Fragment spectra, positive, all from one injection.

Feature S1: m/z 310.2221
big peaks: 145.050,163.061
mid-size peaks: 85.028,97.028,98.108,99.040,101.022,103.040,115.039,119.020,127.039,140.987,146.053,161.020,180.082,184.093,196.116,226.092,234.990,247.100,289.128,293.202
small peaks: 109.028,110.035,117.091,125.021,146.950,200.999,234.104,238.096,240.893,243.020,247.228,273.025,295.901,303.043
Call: Best ion formula, uncertain: C14H32NO6+. This ion alone may not settle the call. Observed at 254 s.

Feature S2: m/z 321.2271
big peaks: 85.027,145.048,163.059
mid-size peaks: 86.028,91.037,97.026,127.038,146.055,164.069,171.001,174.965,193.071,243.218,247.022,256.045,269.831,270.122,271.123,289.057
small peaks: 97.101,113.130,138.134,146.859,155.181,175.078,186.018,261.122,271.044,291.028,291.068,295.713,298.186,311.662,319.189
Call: C16H33O6+; most likely C16H32O6 as [M+H]+. No structure assigned. Much of the strong signal is not assigned to this ion. Observed at 255 s.

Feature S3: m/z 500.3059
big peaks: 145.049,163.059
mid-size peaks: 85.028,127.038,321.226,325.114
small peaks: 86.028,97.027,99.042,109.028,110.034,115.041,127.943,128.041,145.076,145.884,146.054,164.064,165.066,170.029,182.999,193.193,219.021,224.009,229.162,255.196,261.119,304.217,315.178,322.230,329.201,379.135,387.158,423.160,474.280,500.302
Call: Best ion formula, uncertain: C22H46NO11+. A better scan would help confirm this. Observed at 256 s.
Structure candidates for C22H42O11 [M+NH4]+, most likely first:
decyl beta-maltopyranoside, CCCCCCCCCCOC1OC(CO)C(OC2OC(CO)C(O)C(O)C2O)C(O)C1O 19%
CCCCCCCCCCOC1OC(CO)C(O)C(O)C1OC1OC(CO)C(O)C(O)C1O 5%
CCCCCCCCCCOC1C(O)C(CO)OC(OC2C(CO)OC(O)C(O)C2O)C1O 4%
CC(C)CCCC(C)CCOC1OC(CO)C(OC2OC(CO)C(O)C(O)C2O)C(O)C1O 3%
other 69%
Peak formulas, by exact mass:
85.028 C4H5O2+
109.028 C6H5O2+
127.038 C6H7O3+
145.049 C6H9O4+
163.059 C6H11O5+
170.029 C3H8NO7+
255.196 C15H27O3+
321.226 C16H33O6+
500.302 C22H46NO11+ (precursor)

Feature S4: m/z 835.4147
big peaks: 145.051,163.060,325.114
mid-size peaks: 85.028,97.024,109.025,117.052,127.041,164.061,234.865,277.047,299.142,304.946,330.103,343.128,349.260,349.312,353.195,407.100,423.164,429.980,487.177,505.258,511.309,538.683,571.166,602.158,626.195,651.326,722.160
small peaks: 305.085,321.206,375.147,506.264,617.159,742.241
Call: Mass differences fit C12H20O10 to 511.309. Small ions: 85.028 C4H5O2+. Observed at 260 s.

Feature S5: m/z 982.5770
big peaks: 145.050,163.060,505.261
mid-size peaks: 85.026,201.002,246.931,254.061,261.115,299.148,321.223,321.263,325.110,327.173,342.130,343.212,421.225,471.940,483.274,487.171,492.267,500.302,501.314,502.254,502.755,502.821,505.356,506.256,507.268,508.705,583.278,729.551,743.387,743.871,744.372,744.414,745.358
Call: C44H88NO22+; most likely C22H42O11 as [2M+NH4]+. No structure assigned. Likely class: Fatty Acyls. This ion alone may not settle the call. Observed at 263 s.
Peak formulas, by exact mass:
145.050 C6H9O4+
163.060 C6H11O5+
201.002 C7H5O7+
299.148 C15H23O6+
321.223 C23H29O+
321.263 C17H37O5+
327.173 C24H23O+
343.212 C18H31O6+
483.274 C29H39O6+
501.314 C37H41O+
583.278 C22H47O17+
729.551 C41H77O10+
743.387 C30H63O20+

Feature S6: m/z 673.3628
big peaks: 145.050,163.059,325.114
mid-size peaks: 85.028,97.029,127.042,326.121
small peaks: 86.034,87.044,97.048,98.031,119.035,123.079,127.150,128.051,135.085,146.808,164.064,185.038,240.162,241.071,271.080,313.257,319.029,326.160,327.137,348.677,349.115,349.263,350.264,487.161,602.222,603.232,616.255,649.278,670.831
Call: Best ion formula, uncertain: C30H57O16+. Observed at 269 s.
Peak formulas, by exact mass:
85.028 C4H5O2+
87.044 C4H7O2+
97.029 C5H5O2+
119.035 C4H7O4+
123.079 C8H11O+
145.050 C6H9O4+
163.059 C6H11O5+
241.071 C11H13O6+
271.080 C12H15O7+
319.029 C11H11O11+
325.114 C12H21O10+
327.137 C23H19O2+
349.115 C14H21O10+

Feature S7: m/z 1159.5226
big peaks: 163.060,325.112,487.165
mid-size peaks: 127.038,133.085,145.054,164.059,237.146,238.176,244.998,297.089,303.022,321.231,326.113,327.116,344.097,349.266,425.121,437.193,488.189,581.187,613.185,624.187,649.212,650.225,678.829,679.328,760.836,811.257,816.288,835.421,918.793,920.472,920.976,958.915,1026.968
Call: Best ion formula, uncertain: C48H87O31+. Observed at 270 s.

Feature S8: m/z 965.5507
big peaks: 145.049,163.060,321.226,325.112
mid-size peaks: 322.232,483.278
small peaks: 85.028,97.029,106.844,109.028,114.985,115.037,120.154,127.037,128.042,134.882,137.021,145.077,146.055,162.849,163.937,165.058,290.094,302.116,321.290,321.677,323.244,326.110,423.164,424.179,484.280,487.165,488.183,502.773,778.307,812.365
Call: C44H85O22+; most likely C22H42O11 as [2M+H]+. No structure assigned. This ion alone may not settle the call. Observed at 270 s.
Peak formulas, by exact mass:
85.028 C4H5O2+
97.029 C5H5O2+
109.028 C6H5O2+
145.049 C6H9O4+
163.060 C6H11O5+
321.226 C16H33O6+
323.244 C16H35O6+
325.112 C12H21O10+
423.164 C21H27O9+

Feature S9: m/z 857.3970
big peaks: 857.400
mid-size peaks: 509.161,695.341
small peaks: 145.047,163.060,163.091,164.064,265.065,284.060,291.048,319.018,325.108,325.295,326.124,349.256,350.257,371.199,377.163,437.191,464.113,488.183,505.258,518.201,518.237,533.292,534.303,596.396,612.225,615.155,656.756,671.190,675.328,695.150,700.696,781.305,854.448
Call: Mass differences fit C6H10O5 to 695.341, C12H20O10 to 533.292. Observed at 273 s.

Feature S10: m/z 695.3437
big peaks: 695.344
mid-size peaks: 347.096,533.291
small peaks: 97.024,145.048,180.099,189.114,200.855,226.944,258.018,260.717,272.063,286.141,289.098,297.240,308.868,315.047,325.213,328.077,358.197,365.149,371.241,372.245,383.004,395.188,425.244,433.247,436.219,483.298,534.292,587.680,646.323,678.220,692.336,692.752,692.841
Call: Best ion formula, uncertain: C30H56NaO16+. This ion alone may not settle the call. Observed at 276 s.
Peak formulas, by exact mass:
145.048 C4H10NaO4+
371.241 C18H36NaO6+
383.004 C9H12NaO15+
533.291 C24H46NaO11+
695.344 C30H56NaO16+ (precursor)

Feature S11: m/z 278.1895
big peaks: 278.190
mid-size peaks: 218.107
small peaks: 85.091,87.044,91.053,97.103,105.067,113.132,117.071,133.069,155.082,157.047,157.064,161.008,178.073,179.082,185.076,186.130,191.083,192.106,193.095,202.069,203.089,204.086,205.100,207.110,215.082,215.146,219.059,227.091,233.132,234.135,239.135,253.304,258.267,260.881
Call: Ion formula C20H24N+; adduct and structure open. Observed at 279 s.

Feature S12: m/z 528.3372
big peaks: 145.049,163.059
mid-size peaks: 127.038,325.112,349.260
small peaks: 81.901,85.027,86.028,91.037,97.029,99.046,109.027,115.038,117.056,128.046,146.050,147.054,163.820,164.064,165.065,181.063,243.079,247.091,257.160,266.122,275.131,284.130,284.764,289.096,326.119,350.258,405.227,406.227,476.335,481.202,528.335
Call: [M+NH4]+ of C24H46O11; a weak lead is CCCCCCCCCCCCOC1OC(CO)C(OC2OC(CO)C(O)C(O)C2O)C(O)C1O or something close to it. Observed at 290 s.
Structure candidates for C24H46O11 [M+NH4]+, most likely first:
CCCCCCCCCCCCOC1OC(COC2OC(CO)C(O)C(O)C2O)C(O)C(O)C1O 15%
CCCCCCCCCCCCOC1OC(CO)C(OC2OC(CO)C(O)C(O)C2O)C(O)C1O 12%
other 73%
Peak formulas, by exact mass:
85.027 C4H5O2+
97.029 C5H5O2+
109.027 C6H5O2+
115.038 C5H7O3+
127.038 C6H7O3+
145.049 C6H9O4+
163.059 C6H11O5+
181.063 C13H9O+
266.122 C10H20NO7+
284.130 C17H18NO3+
349.260 C18H37O6+
528.335 C24H50NO11+ (precursor)

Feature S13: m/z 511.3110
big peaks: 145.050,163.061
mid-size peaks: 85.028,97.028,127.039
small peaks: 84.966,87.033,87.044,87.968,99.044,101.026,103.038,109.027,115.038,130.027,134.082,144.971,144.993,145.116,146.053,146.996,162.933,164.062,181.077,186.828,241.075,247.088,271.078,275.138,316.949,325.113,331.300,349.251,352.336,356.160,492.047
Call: [M+H]+ of C24H46O11; a weak lead is CCCCCCCCCCCCOC1OC(CO)C(OC2OC(CO)C(O)C(O)C2O)C(O)C1O or something close to it. Likely class: Fatty Acyls. Observed at 292 s.
Structure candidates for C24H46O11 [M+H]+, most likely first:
CCCCCCCCCCCCOC1OC(CO)C(OC2OC(CO)C(O)C(O)C2O)C(O)C1O 28%
CCCCCCCCCCCCOC1OC(COC2OC(CO)C(O)C(O)C2O)C(O)C(O)C1O 16%
CCCCCCCCCCCCOC1OC(CO)C(O)C(O)C1OC1OC(CO)C(O)C(O)C1O 4%
other 52%
Peak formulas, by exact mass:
85.028 C4H5O2+
97.028 C5H5O2+
99.044 C5H7O2+
109.027 C6H5O2+
127.039 C6H7O3+
145.050 C6H9O4+
163.061 C6H11O5+
325.113 C12H21O10+
331.300 C23H39O+

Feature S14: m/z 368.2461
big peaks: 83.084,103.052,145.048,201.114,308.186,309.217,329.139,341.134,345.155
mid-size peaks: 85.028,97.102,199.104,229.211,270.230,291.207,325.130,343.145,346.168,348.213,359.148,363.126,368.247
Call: Small ions: 97.102 C7H13+, 83.084 C6H11+. Observed at 297 s.

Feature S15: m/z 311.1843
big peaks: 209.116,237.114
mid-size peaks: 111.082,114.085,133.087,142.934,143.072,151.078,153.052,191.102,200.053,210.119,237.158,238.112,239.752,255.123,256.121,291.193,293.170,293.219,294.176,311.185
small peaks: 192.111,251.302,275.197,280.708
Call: Best ion formula, uncertain: C17H27O5+. The call may need more than this one scan. Observed at 303 s.

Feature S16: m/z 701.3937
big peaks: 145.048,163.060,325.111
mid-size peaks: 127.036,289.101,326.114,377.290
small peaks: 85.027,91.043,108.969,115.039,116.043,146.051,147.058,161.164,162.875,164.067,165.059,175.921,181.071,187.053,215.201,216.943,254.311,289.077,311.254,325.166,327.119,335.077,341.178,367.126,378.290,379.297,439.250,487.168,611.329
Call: Mass differences fit C12H20O10 to 377.290. Small ions: 161.164 C8H21N2O+. Observed at 314 s.

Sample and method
Organism listed for the study: Homo sapiens
MS platform: maXis
Run details: method: UPLC-Q-TOF maXis positive mode; material: personal beauty product
Study: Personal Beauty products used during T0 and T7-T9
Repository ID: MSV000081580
